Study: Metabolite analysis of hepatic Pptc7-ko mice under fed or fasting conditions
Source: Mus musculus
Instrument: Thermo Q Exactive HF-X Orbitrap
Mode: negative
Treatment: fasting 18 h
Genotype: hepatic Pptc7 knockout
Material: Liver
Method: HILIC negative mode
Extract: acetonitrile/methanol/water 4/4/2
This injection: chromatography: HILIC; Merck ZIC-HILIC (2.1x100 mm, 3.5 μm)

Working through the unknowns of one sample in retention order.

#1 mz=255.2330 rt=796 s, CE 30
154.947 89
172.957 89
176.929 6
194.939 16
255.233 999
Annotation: Tentative composition C16H31O2-.

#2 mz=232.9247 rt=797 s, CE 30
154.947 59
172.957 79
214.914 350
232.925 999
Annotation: Likely inorganic or metal-containing ion. Confidence 0.80.

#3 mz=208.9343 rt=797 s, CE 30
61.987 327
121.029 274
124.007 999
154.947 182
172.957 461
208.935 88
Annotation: Likely metal adduct ion. Confidence 0.69.

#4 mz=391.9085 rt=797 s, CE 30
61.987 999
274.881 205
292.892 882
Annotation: Likely inorganic or metal-containing ion. Confidence 0.80.

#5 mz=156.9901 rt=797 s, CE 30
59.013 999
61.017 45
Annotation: Neutral losses: H3PO4 to 59.013. Formula: undetermined. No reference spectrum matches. The spectrum may be mixed.

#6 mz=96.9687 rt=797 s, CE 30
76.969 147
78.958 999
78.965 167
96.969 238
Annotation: Likely inorganic or metal-containing ion. Confidence 0.80.

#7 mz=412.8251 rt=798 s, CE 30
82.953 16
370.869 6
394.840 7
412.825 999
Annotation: Likely inorganic or metal-containing ion. This scan alone may not settle the call. Confidence 0.78.

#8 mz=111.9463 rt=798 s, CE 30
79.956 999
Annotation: Likely inorganic or metal-containing ion. Confidence 0.65.
